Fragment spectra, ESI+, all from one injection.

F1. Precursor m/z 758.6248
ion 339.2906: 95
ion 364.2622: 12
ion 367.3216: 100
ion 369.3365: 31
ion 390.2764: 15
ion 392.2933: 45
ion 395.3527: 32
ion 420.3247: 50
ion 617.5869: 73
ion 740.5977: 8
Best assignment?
Ranked ion formulas (unconfirmed): C47H84NO6+ (96% of fragment height). Elutes at 8.3 min.

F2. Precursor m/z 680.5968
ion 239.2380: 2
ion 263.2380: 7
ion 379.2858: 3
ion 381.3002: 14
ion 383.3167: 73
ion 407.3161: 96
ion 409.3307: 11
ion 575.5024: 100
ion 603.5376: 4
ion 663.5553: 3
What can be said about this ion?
Ranked ion formulas (unconfirmed): C45H78NO3+ (86% of fragment height). Elutes at 8.6 min.

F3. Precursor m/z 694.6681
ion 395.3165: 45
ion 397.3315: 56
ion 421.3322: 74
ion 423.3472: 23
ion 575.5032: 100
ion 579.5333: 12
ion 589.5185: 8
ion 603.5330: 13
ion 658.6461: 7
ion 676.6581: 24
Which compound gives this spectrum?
Tentative composition C44H88NO4+. This scan alone may not settle the call. Elutes at 8.7 min.

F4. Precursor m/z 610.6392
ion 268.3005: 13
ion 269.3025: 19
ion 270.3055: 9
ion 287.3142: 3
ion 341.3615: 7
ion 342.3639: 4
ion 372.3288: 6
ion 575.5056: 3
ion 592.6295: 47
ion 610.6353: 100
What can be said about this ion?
Composition C40H82NO2+; not identified further. The selected precursor is its M+2 isotope peak. Elutes at 8.9 min.

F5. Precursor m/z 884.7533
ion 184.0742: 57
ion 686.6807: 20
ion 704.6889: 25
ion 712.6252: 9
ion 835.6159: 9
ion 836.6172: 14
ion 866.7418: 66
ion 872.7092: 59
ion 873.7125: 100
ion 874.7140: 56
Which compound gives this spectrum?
Mass differences fit H2O to 866.7418, C6H12O6 to 704.6889. Elutes at 9.1 min.

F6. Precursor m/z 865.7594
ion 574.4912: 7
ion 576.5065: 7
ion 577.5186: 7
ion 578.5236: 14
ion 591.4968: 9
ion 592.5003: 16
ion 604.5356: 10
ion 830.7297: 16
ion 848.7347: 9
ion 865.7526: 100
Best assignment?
Tentative composition C53H102NO7+. The selected precursor is its M+1 isotope peak. Confidence 0.76. Elutes at 9.4 min.

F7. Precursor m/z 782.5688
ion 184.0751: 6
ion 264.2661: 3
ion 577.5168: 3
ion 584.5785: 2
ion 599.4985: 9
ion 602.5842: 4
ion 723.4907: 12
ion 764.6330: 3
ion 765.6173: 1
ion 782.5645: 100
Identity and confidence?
Tentative composition C44H81NO8P+. Class: Glycerophospholipids. Confidence 0.73. Elutes at 9.4 min.
Fragment ions: 782.5645: C44H81NO8P+ (precursor); 584.5785: C40H74NO+; 577.5168: C37H69O4+; 184.0751: C12H10NO+

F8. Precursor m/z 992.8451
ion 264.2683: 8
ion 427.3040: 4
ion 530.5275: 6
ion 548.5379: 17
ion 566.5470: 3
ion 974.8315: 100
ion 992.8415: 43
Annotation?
Tentative composition C60H114NO9+. Another ion of the same compound would help confirm this. Confidence 0.81. Elutes at 9.4 min.
Fragment ions: 992.8415: C60H114NO9+ (precursor); 974.8315: C60H112NO8+ loss of H2O; 548.5379: C36H70NO2+; 264.2683: C18H34N+

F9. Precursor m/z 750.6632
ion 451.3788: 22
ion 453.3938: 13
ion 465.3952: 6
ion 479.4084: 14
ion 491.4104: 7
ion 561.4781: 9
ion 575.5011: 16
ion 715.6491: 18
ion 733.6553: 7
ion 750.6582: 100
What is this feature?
Tentative composition C46H88NO6+. Class: Glycerolipids. Confidence 0.76. Elutes at 9.4 min.
Fragment ions: 750.6582: C46H88NO6+ (precursor); 575.5011: C37H67O4+; 491.4104: C31H55O4+; 479.4084: C30H55O4+; 465.3952: C29H53O4+; 453.3938: C28H53O4+; 451.3788: C28H51O4+

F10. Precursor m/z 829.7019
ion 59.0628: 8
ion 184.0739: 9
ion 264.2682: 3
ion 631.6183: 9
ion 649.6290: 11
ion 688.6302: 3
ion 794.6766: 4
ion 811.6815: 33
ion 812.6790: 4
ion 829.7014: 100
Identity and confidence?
Composition C51H93N2O6+; not identified further. Another ion of the same compound would help confirm this. Elutes at 9.5 min.

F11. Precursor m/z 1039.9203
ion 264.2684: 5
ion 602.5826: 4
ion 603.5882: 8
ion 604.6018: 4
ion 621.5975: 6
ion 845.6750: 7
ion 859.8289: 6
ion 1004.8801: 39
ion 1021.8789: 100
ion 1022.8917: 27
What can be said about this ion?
Composition C62H123N2O9+; not identified further. Another ion of the same compound would help confirm this. Elutes at 9.9 min.

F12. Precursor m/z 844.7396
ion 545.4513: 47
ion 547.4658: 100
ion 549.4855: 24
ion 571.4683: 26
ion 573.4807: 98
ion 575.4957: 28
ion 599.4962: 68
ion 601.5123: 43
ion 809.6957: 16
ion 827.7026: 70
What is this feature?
Composition C53H98NO6+; not identified further. Elutes at 10.0 min.

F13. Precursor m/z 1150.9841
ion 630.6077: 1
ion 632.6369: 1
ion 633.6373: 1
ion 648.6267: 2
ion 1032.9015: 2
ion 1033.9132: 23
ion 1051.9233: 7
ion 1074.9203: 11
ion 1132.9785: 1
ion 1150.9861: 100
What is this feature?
Tentative composition C68H132N3O10+. Another ion of the same compound would help confirm this. Confidence 0.72. Elutes at 10.1 min.
Fragment ions: 1150.9861: C68H132N3O10+ (precursor); 1132.9785: C68H130N3O9+ loss of H2O; 1074.9203: C66H124NO9+ loss of C2H8N2O; 1051.9233: C63H123N2O9+ loss of C5H9NO; 1033.9132: C63H121N2O8+; 648.6267: C42H82NO3+

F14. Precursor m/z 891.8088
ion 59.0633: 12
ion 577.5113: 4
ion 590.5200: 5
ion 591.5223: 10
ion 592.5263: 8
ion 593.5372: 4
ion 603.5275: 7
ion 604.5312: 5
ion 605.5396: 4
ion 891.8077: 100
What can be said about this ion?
Tentative composition C55H107N2O6+. Another ion of the same compound would help confirm this. Confidence 0.54. Elutes at 10.6 min.
Fragment ions: 891.8077: C55H107N2O6+ (precursor); 604.5312: C38H70NO4+; 603.5275: C34H71N2O6+; 592.5263: C37H70NO4+; 577.5113: C32H69N2O6+

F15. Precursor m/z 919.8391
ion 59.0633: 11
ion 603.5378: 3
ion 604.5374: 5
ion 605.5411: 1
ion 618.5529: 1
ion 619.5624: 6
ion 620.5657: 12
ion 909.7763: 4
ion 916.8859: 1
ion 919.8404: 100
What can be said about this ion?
Tentative composition C57H111N2O6+. Another ion of the same compound would help confirm this. Confidence 0.81. Elutes at 10.9 min.
Fragment ions: 919.8404: C57H111N2O6+ (precursor); 620.5657: C39H74NO4+; 603.5378: C39H71O4+

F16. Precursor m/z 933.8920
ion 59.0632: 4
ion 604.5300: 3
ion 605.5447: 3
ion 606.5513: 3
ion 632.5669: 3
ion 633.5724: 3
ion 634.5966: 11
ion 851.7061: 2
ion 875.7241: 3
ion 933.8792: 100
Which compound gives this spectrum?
Composition C59H117N2O5+; not identified further. Another ion of the same compound would help confirm this. Elutes at 11.6 min.

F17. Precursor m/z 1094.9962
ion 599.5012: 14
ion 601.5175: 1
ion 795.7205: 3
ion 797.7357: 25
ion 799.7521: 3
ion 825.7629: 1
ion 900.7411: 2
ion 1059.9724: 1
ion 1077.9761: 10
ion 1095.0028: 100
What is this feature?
Tentative composition C71H132NO6+. Elutes at 12.1 min.
Fragment ions: 1095.0028: C71H132NO6+ (precursor); 1077.9761: C71H129O6+ loss of NH3; 799.7521: C53H99O4+; 797.7357: C53H97O4+; 795.7205: C53H95O4+

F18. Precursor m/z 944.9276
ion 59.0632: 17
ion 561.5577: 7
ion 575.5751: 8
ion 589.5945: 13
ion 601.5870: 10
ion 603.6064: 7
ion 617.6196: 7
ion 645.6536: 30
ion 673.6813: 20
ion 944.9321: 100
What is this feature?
No confident match or formula. Elutes at 12.4 min.

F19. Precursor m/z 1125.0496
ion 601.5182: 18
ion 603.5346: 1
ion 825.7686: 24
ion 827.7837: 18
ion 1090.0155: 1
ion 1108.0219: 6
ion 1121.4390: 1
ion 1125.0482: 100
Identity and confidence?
Tentative composition C73H138NO6+. Elutes at 12.7 min.
Fragment ions: 1125.0482: C73H138NO6+ (precursor); 1108.0219: C73H135O6+ loss of NH3; 827.7837: C55H103O4+; 825.7686: C55H101O4+

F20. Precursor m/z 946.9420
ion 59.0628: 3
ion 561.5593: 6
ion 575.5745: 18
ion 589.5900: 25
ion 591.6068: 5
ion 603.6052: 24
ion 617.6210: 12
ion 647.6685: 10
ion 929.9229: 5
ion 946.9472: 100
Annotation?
Mass differences fit NH3 to 929.9229. Elutes at 12.8 min.

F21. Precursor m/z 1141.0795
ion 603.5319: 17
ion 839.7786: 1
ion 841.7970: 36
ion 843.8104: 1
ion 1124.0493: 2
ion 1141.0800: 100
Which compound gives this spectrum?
Tentative composition C74H142NO6+. Elutes at 13.5 min.
Fragment ions: 1141.0800: C74H142NO6+ (precursor); 841.7970: C56H105O4+

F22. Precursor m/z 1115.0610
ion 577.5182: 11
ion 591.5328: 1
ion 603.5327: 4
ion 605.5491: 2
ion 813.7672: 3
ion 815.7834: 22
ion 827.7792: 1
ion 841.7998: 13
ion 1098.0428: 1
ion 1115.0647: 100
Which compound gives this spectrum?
Ion C72H140NO6+, likely [M+NH4]+ of C72H136O6; structure open. Confidence 0.78. Elutes at 13.5 min.
Fragment ions: 1115.0647: C72H140NO6+ (precursor); 1098.0428: C72H137O6+ loss of NH3; 841.7998: C56H105O4+; 815.7834: C54H103O4+; 813.7672: C54H101O4+

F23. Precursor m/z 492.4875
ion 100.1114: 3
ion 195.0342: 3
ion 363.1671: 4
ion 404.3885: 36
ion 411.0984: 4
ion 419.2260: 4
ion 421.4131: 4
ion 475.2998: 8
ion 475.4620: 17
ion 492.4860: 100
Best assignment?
Mass differences fit NH3 to 475.4620. Ranked ion formulas (unconfirmed): C31H62N3O+ (40% of fragment height). Top candidate: [M+H]+ of C31H61N3O. Under C31H62N3O+: peaks explained: 475.4620 C31H59N2O+, 421.4131 C27H53N2O+, 404.3885 C27H50NO+, 100.1114 C6H14N+. Elutes at 14.7 min.

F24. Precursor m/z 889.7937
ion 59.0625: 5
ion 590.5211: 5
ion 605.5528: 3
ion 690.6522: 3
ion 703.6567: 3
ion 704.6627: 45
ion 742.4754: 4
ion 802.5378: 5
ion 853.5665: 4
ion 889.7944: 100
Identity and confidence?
Tentative composition C55H105N2O6+. Another ion of the same compound would help confirm this. Elutes at 16.1 min.

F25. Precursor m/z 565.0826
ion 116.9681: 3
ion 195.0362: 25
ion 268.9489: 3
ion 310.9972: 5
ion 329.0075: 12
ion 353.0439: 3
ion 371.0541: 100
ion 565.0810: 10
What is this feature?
Ranked ion formulas (unconfirmed): C27H22N2O8PS+ (100% of fragment height). Elutes at 17.0 min.

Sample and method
Organism: Mus musculus
Method: QTOF positive mode
Genotype: db/+ heterozygote
Time: 36 weeks of age
Material: sciatic nerve
Strain: BKS (C57BLKS/J)
Treatment: high-fat diet (54% kcal lard)
Study: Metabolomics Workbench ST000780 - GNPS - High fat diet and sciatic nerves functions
